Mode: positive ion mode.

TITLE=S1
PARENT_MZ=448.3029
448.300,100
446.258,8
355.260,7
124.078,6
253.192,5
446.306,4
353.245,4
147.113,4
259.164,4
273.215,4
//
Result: Best ion formula, uncertain: C24H43NNaO5+. Another ion of the same compound would help confirm this. Elutes at 5.1 min.

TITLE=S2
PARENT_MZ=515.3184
259.178,100
112.113,30
146.095,26
287.171,23 "C12H23N4O4+"
260.182,20
116.067,12
515.320,11 "C28H43N4O5+ (precursor)"
143.082,8 "C6H11N2O2+"
226.083,8 "C9H12N3O4+"
187.152,7
//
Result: Best ion formula, uncertain: C28H43N4O5+. A better scan would help confirm this. Elutes at 5.1 min.
Candidates for C28H42N4O5 [M+H]+, with the chance of each: CC(C)CC1NCCN(C(Cc2ccccc2)C(=O)N2CCC(CC(N)=O)C2C(=O)OC(C)(C)C)C1=O, p=10% | other, p=90%

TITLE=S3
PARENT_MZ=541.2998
251.174,100 "C14H23N2O2+"
138.090,72 "C8H12NO+"
279.167,33 "C10H23N4O5+"
252.176,24
207.149,19 "C12H19N2O+"
263.135,19 "C9H19N4O5+"
140.107,18 "C8H14NO+"
120.080,14 "C8H10N+"
116.070,12 "C5H10NO2+"
439.289,9
//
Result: Best ion formula, uncertain: C29H41N4O6+. A better scan would help confirm this. Elutes at 5.1 min.

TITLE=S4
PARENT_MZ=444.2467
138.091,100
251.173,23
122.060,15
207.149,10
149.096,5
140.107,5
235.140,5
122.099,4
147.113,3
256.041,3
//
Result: Low-mass fragments fit 149.096 C10H13O+, 122.060 C7H8NO+. Formula: undetermined. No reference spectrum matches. Elutes at 5.2 min.

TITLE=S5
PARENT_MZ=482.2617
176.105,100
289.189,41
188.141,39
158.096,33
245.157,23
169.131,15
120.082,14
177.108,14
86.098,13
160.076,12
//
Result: Low-mass fragments fit 158.096 C11H12N+. Formula: undetermined. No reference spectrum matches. Elutes at 5.3 min.

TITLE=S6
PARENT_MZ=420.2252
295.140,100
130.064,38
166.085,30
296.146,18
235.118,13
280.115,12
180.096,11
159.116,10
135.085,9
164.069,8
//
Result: Low-mass fragments fit 159.116 C12H15+, 130.064 C9H8N+. Formula: undetermined. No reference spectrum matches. Elutes at 5.3 min.

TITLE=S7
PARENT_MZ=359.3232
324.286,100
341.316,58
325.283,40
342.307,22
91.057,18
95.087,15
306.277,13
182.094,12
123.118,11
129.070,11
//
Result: Precursor loses H2O + NH3 to 324.286. Low-mass fragments fit 129.070 C10H9+. Formula: undetermined. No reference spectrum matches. Elutes at 5.4 min.

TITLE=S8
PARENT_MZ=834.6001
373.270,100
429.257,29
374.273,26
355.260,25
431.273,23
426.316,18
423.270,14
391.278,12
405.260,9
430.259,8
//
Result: Ion C48H84NO10+, likely [M+NH4]+ of C48H80O10; structure open. Much of the strong signal is not assigned to this ion. Elutes at 5.4 min.

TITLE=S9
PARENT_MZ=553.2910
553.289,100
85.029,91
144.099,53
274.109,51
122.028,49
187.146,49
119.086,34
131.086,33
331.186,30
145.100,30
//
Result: Low-mass fragments fit 131.086 C10H11+, 119.086 C9H11+, 85.029 C4H5O2+. Formula: undetermined. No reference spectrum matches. Elutes at 5.4 min.

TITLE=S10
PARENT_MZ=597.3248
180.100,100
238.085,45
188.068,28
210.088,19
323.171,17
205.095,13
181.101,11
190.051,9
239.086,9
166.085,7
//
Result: Formula: undetermined. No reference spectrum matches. Elutes at 5.5 min.

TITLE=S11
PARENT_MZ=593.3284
180.100,100 "C8H12N4O+•"
343.161,24 "C14H23N4O6+"
344.167,23 "C14H24N4O6+•"
188.069,13
303.168,12 "C17H23N2O3+"
468.242,12 "C30H32N2O3+•"
238.088,9
157.098,8
284.162,7
181.102,7
//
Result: Best ion formula, uncertain: C33H45N4O6+. A better scan would help confirm this. Elutes at 5.5 min.
Candidates for C33H44N4O6 [M+H]+, with the chance of each: Urobilinogen, CCC1=C(C)C(Cc2[nH]c(Cc3[nH]c(CC4NC(=O)C(C)=C4CC)c(C)c3CCC(=O)O)c(CCC(=O)O)c2C)NC1=O, p=30% | other, p=70%

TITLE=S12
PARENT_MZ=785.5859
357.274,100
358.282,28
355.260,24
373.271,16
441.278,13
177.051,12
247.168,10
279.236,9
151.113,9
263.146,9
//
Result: The ion is C48H81O8+. A better scan would help confirm this. Much of the strong signal is not assigned to this ion. Elutes at 5.5 min.

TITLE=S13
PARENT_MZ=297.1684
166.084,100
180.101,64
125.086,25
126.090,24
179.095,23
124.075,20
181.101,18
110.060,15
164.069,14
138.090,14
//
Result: Formula: undetermined. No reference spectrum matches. Elutes at 5.6 min.

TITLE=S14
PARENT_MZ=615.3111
313.150,100
202.082,57 "C7H12N3O4+"
325.149,55
315.164,24
314.151,12
326.152,10
146.057,9 "C7H9NNaO+"
615.310,9 "C33H44N4NaO6+ (precursor)"
327.162,8 "C12H24N4NaO5+"
203.087,6
//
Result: Tentatively Urobilinogen, CCC1=C(C)C(Cc2[nH]c(Cc3[nH]c(CC4NC(=O)C(C)=C4CC)c(C)c3CCC(=O)O)c(CCC(=O)O)c2C)NC1=O (C33H44N4O6, [M+Na]+). Class: Tetrapyrroles and derivatives. Elutes at 5.6 min.
Candidates for C33H44N4O6 [M+Na]+, with the chance of each: Urobilinogen, CCC1=C(C)C(Cc2[nH]c(Cc3[nH]c(CC4NC(=O)C(C)=C4CC)c(C)c3CCC(=O)O)c(CCC(=O)O)c2C)NC1=O, p=56% | CCC1=C(C)C(Cc2[nH]c(Cc3[nH]c(CC4NC(=O)C(CC)=C4C)c(C)c3CCC(=O)O)c(CCC(=O)O)c2C)NC1=O, p=16% | other, p=28%

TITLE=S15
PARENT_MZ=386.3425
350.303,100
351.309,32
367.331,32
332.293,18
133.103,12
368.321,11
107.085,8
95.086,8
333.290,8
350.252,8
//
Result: Low-mass fragments fit 107.085 C8H11+, 95.086 C7H11+. Formula: undetermined. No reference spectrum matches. Elutes at 5.6 min.

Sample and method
Organism or sample type: Mus musculus
Instrument: maXis
Study design: Mouse fecal samples were collected longitudinally before and after antibiotic treatment, with mice gavaged with different bile acids. The design follows each mouse over time: pre-antibiotic, during treatment, and recovery.
Preparation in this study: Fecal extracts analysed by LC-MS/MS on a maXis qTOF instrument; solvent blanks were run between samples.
Run details: time: before antibiotics; method: maXis qTOF, LC-MS/MS; treatment: antibiotics (ampicillin, vancomycin, neomycin, metronidazole) and bile acid gavage; material: feces
Dataset: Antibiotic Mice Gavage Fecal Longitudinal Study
